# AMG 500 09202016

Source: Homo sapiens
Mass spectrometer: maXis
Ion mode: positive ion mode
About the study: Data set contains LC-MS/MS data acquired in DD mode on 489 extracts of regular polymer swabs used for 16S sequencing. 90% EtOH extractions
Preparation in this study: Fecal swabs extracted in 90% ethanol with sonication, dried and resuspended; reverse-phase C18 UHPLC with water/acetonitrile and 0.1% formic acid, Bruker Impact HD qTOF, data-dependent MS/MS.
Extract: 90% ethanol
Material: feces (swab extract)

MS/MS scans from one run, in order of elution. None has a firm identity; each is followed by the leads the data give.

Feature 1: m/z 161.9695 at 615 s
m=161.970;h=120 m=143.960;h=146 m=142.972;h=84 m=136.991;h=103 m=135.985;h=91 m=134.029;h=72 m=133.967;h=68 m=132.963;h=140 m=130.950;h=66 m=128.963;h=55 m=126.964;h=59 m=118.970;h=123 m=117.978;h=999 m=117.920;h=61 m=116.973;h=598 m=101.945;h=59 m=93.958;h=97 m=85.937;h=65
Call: Likely inorganic or metal-containing ion.

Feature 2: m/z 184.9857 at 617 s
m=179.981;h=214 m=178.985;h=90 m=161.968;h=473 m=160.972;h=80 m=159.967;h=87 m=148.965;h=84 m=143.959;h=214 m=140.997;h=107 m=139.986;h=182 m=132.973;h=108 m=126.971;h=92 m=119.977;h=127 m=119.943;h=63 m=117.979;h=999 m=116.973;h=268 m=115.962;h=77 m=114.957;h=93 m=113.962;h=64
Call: Likely inorganic or metal-containing ion.

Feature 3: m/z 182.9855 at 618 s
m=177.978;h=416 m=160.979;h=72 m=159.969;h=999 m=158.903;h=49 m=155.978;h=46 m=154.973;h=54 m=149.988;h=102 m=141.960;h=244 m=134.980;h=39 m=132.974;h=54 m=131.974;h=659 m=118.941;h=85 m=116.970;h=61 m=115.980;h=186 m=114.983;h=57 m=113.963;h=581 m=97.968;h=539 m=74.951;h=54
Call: Likely inorganic or metal-containing ion.

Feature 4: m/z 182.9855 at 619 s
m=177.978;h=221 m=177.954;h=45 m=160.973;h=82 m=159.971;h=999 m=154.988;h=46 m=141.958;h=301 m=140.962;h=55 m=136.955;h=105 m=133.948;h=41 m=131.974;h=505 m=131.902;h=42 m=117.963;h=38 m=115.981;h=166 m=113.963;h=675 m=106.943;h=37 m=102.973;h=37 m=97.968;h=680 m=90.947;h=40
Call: Likely inorganic or metal-containing ion.

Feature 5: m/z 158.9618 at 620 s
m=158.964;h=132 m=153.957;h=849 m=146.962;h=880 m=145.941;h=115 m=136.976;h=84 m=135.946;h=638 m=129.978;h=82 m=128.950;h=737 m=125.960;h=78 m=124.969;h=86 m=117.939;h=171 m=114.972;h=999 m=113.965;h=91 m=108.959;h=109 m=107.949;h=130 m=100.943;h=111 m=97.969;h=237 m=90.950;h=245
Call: Likely inorganic or metal-containing ion.

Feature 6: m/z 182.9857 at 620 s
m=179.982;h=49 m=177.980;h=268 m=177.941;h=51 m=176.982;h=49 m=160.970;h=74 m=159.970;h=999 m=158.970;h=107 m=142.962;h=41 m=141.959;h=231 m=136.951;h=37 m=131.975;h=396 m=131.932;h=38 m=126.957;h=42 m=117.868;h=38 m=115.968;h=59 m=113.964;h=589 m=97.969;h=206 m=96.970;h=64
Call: Likely inorganic or metal-containing ion.

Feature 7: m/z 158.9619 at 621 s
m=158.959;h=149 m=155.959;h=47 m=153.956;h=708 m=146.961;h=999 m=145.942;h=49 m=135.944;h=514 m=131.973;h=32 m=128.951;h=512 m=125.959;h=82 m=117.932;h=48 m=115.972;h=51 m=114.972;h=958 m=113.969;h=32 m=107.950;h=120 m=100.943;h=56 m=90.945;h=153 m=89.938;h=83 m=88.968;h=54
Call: Likely inorganic or metal-containing ion.

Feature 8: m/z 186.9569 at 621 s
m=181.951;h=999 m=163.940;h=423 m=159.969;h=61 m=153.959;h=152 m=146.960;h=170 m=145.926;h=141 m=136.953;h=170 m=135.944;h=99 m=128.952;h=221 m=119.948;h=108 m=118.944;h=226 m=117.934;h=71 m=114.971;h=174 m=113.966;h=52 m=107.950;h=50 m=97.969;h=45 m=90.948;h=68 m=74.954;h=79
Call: Likely inorganic or metal-containing ion.

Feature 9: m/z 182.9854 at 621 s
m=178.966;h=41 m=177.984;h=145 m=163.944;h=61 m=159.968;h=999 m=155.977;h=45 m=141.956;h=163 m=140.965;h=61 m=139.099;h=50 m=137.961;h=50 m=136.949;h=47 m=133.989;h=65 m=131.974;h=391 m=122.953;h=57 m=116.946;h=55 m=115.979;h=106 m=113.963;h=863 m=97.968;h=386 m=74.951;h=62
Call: Likely inorganic or metal-containing ion.

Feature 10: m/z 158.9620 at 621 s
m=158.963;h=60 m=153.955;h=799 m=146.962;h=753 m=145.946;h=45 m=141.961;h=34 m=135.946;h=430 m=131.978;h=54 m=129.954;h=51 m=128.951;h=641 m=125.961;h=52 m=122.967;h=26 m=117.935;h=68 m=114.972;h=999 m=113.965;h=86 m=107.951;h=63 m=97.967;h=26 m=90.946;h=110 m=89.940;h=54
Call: Likely inorganic or metal-containing ion.

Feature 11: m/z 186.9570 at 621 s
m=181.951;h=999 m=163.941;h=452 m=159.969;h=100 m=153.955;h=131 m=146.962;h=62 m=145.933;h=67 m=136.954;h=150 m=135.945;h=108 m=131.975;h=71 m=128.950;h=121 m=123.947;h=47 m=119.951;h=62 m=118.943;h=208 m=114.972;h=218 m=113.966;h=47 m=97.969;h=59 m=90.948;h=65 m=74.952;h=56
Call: Likely inorganic or metal-containing ion.

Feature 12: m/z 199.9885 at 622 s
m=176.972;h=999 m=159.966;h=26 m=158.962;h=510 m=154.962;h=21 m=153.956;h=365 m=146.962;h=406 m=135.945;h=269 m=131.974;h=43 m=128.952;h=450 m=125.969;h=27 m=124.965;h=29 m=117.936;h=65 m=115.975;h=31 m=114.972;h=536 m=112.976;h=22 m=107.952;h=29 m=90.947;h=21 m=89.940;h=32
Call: Likely inorganic or metal-containing ion.

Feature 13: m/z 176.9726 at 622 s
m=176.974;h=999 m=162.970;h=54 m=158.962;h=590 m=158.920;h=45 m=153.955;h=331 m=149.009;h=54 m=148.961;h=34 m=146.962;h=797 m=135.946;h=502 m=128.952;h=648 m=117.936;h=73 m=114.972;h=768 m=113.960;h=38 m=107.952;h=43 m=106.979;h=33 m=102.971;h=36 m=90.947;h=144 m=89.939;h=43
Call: Likely inorganic or metal-containing ion.

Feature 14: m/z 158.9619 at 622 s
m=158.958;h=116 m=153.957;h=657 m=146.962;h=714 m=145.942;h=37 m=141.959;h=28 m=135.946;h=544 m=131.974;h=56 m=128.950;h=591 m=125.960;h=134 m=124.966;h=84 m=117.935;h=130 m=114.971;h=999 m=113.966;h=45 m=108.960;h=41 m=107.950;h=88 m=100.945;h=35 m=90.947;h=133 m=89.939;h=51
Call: Likely inorganic or metal-containing ion.

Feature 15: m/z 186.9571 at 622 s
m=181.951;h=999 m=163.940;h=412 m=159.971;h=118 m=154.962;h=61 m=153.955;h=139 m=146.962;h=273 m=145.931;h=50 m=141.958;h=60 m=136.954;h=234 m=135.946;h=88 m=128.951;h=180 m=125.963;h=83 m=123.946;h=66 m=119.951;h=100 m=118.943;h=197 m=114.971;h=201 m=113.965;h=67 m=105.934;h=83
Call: Likely inorganic or metal-containing ion.

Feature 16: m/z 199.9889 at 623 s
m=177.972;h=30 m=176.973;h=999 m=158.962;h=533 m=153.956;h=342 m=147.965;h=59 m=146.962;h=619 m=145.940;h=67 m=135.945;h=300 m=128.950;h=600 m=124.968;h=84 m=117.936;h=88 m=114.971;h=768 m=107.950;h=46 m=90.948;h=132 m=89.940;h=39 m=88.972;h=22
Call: Likely inorganic or metal-containing ion.

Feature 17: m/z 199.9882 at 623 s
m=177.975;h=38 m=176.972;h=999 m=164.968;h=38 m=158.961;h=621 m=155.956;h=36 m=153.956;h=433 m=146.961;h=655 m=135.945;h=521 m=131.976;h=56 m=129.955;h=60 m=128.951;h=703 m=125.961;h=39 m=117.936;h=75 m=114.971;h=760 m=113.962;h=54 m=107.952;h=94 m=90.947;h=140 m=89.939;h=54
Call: Likely inorganic or metal-containing ion.

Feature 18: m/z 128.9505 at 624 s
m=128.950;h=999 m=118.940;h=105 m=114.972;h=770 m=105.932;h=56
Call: Best ion formula, uncertain: C2H3Cl2O2+. This scan alone may not settle the call.

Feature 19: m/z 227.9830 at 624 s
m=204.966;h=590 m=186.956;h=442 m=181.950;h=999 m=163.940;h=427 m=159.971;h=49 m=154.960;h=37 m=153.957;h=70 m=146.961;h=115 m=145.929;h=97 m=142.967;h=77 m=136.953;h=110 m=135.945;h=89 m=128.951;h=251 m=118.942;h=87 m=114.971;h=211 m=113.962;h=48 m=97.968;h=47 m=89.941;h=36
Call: Likely inorganic or metal-containing ion.

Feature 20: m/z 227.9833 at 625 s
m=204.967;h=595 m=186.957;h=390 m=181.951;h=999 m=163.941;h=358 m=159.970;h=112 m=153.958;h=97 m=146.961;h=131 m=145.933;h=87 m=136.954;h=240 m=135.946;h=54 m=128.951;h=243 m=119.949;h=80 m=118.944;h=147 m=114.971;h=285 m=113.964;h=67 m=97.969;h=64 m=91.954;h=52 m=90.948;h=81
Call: Likely inorganic or metal-containing ion.

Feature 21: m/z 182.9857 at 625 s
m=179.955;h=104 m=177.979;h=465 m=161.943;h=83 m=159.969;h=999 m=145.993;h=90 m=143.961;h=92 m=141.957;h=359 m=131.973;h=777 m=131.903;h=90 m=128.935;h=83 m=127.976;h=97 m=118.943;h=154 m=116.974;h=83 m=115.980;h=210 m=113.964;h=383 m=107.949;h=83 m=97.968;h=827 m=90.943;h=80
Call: Likely inorganic or metal-containing ion.

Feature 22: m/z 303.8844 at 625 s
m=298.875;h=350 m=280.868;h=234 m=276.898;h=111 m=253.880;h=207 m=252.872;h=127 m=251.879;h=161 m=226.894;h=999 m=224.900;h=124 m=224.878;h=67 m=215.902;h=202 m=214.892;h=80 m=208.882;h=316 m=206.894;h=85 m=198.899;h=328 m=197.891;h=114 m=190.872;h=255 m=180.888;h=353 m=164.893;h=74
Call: Likely inorganic or metal-containing ion.

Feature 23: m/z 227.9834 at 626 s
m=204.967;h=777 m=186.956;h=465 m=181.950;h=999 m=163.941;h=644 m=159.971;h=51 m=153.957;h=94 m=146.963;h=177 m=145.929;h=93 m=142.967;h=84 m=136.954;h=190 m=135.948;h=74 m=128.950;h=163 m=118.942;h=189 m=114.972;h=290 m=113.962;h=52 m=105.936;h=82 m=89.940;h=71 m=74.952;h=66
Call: Likely inorganic or metal-containing ion.

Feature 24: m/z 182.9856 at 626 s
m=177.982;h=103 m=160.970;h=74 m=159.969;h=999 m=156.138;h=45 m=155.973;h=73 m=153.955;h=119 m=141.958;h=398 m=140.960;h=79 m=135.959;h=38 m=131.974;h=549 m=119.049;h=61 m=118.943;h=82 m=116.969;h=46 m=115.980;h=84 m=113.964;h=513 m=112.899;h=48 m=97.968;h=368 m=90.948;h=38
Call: Likely inorganic or metal-containing ion.

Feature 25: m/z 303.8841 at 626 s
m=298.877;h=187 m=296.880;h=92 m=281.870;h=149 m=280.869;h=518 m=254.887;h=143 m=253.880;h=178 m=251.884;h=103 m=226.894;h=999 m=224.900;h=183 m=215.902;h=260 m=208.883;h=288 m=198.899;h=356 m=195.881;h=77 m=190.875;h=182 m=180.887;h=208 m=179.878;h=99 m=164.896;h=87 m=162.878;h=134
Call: Likely inorganic or metal-containing ion.
